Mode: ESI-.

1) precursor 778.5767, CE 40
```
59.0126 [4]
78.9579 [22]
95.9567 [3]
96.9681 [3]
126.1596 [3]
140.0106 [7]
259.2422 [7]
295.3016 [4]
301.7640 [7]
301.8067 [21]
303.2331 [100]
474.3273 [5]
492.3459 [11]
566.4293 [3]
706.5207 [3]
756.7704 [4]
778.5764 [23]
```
Likely the lipid PE 40:3 (C45H84NO8P, [M-H-H2O]-). This ion alone may not settle the call. It comes off at 423 s.
Assigned peaks: 778.5764 C45H81NO7P- (precursor) | 492.3459 C25H51NO6P- | 303.2331 C20H31O2- | 259.2422 C19H31-

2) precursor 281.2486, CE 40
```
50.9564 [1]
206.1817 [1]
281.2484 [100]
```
Tentative composition C18H33O2-. A better scan would help confirm this. It comes off at 423 s.

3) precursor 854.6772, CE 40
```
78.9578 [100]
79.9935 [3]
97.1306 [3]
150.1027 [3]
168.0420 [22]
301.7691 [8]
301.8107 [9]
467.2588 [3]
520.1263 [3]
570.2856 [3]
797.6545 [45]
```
Tentative composition C49H92NO10-. A better scan would help confirm this. Much of the strong signal is not assigned to this ion. It comes off at 428 s.

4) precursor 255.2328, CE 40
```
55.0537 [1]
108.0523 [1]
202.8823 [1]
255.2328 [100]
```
Tentative composition C16H31O2-. May be an in-source fragment. It comes off at 424 s.

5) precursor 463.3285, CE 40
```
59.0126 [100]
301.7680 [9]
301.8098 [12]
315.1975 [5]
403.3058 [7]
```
Tentative composition C24H47O8-. A better scan would help confirm this. It comes off at 424 s.

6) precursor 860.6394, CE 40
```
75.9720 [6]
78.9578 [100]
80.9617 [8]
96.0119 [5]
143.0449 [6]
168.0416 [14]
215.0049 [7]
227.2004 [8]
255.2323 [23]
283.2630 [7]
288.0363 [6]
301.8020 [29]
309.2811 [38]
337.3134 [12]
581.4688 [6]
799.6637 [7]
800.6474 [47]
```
Tentative composition C48H91ClNO9-. This ion alone may not settle the call. It comes off at 428 s.

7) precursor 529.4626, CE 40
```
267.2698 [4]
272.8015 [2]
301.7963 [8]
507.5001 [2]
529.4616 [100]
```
Tentative composition C35H61O3-. A better scan would help confirm this. It comes off at 425 s.

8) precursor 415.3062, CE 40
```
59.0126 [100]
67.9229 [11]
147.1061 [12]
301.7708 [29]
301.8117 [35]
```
Tentative composition C23H43O6-. A better scan would help confirm this. It comes off at 427 s.

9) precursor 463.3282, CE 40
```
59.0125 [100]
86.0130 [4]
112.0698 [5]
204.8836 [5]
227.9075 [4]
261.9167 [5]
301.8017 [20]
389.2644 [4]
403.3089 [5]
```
Tentative composition C24H47O8-. A better scan would help confirm this. It comes off at 428 s.

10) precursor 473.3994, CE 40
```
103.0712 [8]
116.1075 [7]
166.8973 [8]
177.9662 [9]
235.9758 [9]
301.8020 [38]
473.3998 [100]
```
Tentative composition C31H53O3-. A better scan would help confirm this. It comes off at 425 s.

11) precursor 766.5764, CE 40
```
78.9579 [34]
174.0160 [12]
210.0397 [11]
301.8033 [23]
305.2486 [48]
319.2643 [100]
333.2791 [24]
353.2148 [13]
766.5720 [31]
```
C44H81NO7P-; most likely C44H82NO7P as [M-H]-. No structure assigned. Class: Glycerophospholipids. It comes off at 425 s.
Assigned peaks: 766.5720 C44H81NO7P- (precursor) | 353.2148 C26H27N-• | 333.2791 C22H37O2- | 319.2643 C21H35O2- | 305.2486 C20H33O2- | 174.0160 C2H9NO6P-

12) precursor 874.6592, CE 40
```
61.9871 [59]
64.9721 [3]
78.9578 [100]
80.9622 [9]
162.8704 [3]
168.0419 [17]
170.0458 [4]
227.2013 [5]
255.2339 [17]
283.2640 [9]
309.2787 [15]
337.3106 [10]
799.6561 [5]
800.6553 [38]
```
Ion formula C48H93NO10P-; adduct and structure open. A better scan would help confirm this. The spectrum may be mixed. It comes off at 427 s.

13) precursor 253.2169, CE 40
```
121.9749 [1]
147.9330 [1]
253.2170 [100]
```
Tentative composition C16H29O2-. A better scan would help confirm this. It comes off at 425 s.

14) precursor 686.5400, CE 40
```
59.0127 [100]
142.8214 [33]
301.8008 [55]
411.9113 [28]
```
Reads as inorganic or metal-containing ion. It comes off at 427 s.

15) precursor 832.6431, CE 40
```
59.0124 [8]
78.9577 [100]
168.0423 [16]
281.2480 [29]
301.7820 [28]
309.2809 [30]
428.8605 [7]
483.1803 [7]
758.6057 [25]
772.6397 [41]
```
Ion formula C46H91NO9P-; adduct and structure open. A better scan would help confirm this. It comes off at 424 s.

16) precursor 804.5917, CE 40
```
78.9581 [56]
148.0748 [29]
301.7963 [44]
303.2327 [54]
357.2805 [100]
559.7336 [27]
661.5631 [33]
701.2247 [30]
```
Likely the lipid PE O-42:6 (C47H84NO7P, [M-H]-). A better scan would help confirm this. It comes off at 423 s.
Assigned peaks: 303.2327 C20H31O2- | 78.9581 O3P-

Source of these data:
Organism: Homo sapiens; Rickettsia parkeri
Instrument: Thermo Q Exactive HF hybrid Orbitrap
Preparation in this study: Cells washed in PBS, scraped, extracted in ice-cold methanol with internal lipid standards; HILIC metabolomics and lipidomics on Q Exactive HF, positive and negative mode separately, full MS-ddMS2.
Material: A549 cells
Time: 4 days
Strain: A549
Treatment: Rickettsia parkeri infection
Study: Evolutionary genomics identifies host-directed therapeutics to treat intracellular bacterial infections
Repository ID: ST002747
